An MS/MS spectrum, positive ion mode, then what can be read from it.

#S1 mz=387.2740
113.0969[7%],121.0986[7%],141.1306[8%],151.1142[12%],166.1285[6%],169.1243[10%],221.1928[8%],277.2154[40%] <C18H29O2+>,278.2218[9%],295.2267[100%] <C18H31O3+ (C3H8O3 lost)>,296.2329[18%],301.0003[7%],369.2624[11%] <C21H37O5+ (H2O lost)>,387.2730[10%] <C21H39O6+ precursor>
Identity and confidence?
A weak lead: MG 18:2;O2, C21H38O6, [M+H]+. (p = 0.58). Retention 4.3 min.

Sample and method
Organism: Homo sapiens
Instrument: maXis impact HD
Preparation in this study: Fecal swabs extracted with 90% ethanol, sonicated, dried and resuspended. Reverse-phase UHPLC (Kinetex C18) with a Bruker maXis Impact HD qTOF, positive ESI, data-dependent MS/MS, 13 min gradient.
Material: stool (fecal swab)
Method: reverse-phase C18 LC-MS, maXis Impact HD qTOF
Extract: 90% ethanol-water
Data set: American Gut Phase 1 - Metabolomics
Tags: human, stool, fecal, metabolome
